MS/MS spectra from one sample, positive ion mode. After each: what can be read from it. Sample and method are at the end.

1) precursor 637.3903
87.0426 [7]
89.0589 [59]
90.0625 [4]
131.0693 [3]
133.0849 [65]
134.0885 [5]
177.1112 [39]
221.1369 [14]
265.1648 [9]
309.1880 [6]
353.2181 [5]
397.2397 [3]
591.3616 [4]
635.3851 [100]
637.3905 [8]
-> Tentative composition C28H59O15+. The selected precursor is its M+2 isotope peak. RT = 3.1 min

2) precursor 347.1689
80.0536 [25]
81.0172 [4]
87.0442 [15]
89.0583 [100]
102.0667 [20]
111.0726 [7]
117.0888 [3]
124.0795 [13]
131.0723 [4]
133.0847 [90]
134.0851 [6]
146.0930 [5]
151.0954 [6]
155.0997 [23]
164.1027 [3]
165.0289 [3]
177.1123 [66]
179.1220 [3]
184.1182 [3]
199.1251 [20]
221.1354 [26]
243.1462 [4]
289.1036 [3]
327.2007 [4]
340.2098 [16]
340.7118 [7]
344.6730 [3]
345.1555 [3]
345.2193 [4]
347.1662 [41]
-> Low-mass fragments fit 89.0583 C4H9O2+, 87.0442 C4H7O2+. Possible markers: 89.0583 (polyethylene glycol unit). RT = 3.2 min

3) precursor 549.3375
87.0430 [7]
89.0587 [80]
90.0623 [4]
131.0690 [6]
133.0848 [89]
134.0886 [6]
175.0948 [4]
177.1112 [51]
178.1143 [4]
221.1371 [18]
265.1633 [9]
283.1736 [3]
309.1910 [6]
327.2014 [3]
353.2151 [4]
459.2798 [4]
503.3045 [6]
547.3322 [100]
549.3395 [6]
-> Low-mass fragments fit 89.0587 C4H9O2+, 87.0430 C4H7O2+. Possible markers: 89.0587 (polyethylene glycol unit). RT = 3.0 min

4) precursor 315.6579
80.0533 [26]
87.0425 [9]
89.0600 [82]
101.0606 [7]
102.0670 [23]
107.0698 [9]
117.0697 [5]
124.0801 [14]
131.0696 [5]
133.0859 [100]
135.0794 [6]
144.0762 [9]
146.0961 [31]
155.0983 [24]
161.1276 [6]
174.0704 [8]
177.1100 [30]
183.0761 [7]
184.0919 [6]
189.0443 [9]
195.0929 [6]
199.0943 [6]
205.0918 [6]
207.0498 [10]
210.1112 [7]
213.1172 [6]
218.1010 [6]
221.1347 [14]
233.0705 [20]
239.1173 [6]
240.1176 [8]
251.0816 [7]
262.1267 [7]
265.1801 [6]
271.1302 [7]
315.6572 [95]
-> Low-mass fragments fit 107.0698 C4H11O3+, 89.0600 C4H9O2+, 87.0425 C4H7O2+. Possible markers: 89.0600 (polyethylene glycol unit). RT = 3.1 min

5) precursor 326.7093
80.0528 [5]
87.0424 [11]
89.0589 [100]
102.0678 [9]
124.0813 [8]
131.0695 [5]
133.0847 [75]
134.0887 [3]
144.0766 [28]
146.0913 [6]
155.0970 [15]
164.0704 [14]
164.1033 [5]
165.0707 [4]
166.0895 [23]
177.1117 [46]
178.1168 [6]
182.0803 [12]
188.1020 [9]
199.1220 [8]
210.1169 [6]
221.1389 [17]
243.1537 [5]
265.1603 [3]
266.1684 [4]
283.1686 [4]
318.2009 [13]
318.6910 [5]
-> Low-mass fragments fit 89.0589 C4H9O2+, 87.0424 C4H7O2+. Possible markers: 89.0589 (polyethylene glycol unit). RT = 3.1 min

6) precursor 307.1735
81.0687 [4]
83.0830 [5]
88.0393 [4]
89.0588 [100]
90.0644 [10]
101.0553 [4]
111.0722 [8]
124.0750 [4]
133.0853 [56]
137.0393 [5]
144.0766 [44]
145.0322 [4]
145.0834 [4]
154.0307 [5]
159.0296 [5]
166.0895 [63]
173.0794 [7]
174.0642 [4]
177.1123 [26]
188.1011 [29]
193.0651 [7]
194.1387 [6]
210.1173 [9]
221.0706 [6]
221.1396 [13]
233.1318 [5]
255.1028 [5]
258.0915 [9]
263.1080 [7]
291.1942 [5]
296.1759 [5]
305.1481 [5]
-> Low-mass fragments fit 133.0853 C6H13O3+, 89.0588 C4H9O2+. Possible markers: 133.0853 (polyethylene glycol unit), 89.0588 (polyethylene glycol unit). RT = 3.0 min

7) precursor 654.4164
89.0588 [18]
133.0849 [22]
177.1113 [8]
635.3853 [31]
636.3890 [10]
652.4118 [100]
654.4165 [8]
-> [M+NH4]+ of C28H58O15; best candidate, uncertain: HO-PEG14-OH, OCCOCCOCCOCCOCCOCCOCCOCCOCCOCCOCCOCCOCCOCCO. The selected precursor is its M+2 isotope peak. RT = 3.1 min

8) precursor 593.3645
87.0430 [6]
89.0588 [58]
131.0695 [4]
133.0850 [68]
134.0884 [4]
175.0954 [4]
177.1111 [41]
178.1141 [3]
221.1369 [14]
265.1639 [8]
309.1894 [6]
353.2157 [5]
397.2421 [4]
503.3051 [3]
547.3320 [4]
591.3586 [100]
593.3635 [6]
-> Low-mass fragments fit 89.0588 C4H9O2+, 87.0430 C4H7O2+. Possible markers: 89.0588 (polyethylene glycol unit). RT = 3.0 min

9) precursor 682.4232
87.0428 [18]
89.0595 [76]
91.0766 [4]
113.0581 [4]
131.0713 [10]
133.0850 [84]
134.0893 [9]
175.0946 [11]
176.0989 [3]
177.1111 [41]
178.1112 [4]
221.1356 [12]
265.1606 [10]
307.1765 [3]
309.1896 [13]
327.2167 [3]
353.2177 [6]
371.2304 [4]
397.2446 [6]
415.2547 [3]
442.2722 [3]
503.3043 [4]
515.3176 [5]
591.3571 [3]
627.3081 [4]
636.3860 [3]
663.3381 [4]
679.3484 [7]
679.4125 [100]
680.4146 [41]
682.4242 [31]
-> C29H64NO16+; most likely C29H60O16 as [M+NH4]+. No structure assigned. Likely class: Organooxygen compounds. RT = 3.1 min.
Peak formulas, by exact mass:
- 682.4242 C29H64NO16+ precursor
- 503.3043 C22H47O12+
- 309.1896 C14H29O7+
- 221.1356 C10H21O5+
- 177.1111 C8H17O4+
- 175.0946 C8H15O4+
- 133.0850 C6H13O3+
- 89.0595 C4H9O2+
- 87.0428 C4H7O2+

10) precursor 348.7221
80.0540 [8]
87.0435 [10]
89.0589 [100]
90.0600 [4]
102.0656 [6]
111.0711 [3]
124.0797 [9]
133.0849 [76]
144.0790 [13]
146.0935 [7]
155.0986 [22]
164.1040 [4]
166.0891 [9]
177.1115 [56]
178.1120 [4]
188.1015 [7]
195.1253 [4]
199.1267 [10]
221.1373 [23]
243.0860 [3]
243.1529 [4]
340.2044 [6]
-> Low-mass fragments fit 144.0790 C10H10N+, 89.0589 C4H9O2+, 87.0435 C4H7O2+. Possible markers: 89.0589 (polyethylene glycol unit). RT = 3.2 min

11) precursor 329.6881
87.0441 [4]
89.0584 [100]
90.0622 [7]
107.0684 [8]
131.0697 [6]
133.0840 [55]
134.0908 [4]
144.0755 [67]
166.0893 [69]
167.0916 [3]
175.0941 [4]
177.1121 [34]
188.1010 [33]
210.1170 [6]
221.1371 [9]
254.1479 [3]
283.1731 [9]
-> Low-mass fragments fit 89.0584 C4H9O2+. Possible markers: 89.0584 (polyethylene glycol unit). RT = 3.1 min

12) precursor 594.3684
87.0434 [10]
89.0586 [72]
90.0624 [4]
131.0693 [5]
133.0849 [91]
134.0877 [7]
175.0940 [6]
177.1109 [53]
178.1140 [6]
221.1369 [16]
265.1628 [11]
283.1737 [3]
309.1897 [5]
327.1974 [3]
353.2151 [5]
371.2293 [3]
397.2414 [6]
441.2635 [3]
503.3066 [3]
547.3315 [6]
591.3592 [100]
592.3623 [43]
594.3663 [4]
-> C25H56NO14+; most likely C25H52O14 as [M+NH4]+. No structure assigned. RT = 3.0 min.
Possible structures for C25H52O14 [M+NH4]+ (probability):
- 0.08 OCCOCCOCCOCCOCCOCCOCCOCCOCCOCCOCCOCCOCO (in silico)
- 0.05 OCCOCCOCCOCCOCCOCCOCCOCCOCCOCCOCCOCC(O)CO (in silico)
- 0.87 none of these
Peak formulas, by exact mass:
- 547.3315 C24H51O13+ loss of CH5NO
- 309.1897 C14H29O7+
- 265.1628 C12H25O6+
- 221.1369 C10H21O5+
- 177.1109 C8H17O4+
- 133.0849 C6H13O3+
- 131.0693 C6H11O3+
- 89.0586 C4H9O2+
- 87.0434 C4H7O2+

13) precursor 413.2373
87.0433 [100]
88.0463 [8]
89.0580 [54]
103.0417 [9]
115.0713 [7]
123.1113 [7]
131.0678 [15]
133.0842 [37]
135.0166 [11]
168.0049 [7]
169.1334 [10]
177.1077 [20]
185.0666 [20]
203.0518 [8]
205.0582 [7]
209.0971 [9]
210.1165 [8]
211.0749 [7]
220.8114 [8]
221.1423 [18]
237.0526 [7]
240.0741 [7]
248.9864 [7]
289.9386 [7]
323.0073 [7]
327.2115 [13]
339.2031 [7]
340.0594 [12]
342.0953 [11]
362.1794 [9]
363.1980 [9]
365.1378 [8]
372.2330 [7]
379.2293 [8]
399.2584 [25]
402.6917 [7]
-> Tentative composition C18H37O10+. RT = 3.0 min.
Peak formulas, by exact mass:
- 363.1980 C17H31O8+ loss of CH6O2
- 211.0749 C14H11O2+
- 133.0842 C6H13O3+
- 89.0580 C4H9O2+
- 87.0433 C4H7O2+

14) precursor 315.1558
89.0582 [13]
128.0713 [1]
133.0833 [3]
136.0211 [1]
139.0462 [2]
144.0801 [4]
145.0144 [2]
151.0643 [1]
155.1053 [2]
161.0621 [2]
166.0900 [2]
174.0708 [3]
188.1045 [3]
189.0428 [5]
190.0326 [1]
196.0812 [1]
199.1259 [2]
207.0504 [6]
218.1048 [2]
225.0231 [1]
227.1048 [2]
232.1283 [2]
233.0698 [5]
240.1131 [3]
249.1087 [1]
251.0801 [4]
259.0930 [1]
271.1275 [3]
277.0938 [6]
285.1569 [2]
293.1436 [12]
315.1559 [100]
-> Low-mass fragments fit 144.0801 C10H10N+, 89.0582 C4H9O2+. Possible markers: 89.0582 (polyethylene glycol unit). RT = 3.1 min

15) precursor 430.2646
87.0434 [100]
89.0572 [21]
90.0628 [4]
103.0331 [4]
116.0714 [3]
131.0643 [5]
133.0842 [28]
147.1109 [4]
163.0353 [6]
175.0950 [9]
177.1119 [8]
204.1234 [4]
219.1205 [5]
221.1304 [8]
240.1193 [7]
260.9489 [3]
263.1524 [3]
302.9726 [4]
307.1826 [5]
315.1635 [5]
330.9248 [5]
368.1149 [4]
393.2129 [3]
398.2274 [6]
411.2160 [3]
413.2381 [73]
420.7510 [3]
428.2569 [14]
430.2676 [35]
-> Tentative composition C18H40NO10+. Another ion of the same compound would help confirm this. RT = 3.0 min.
Peak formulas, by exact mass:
- 315.1635 C12H27O9+
- 221.1304 C17H17+
- 219.1205 C10H19O5+
- 177.1119 C8H17O4+
- 175.0950 C8H15O4+
- 133.0842 C6H13O3+
- 87.0434 C4H7O2+

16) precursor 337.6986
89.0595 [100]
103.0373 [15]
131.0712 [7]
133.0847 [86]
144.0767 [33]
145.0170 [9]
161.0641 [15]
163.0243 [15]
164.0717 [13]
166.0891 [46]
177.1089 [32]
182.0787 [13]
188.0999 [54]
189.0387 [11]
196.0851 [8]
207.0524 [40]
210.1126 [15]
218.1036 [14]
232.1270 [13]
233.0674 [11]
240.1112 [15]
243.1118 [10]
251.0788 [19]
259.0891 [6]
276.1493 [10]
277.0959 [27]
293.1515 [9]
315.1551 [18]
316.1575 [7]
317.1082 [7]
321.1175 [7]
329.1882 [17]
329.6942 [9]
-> Low-mass fragments fit 103.0373 C4H7O3+, 89.0595 C4H9O2+. Possible markers: 89.0595 (polyethylene glycol unit). RT = 3.1 min

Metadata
Sample origin: Homo sapiens
Instrument: maXis
Study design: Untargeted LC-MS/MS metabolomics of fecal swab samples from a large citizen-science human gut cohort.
Material: feces
Extract: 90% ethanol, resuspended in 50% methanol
Clinical group: healthy
Project: AmericanGut3K dataset
Tags: Fecal
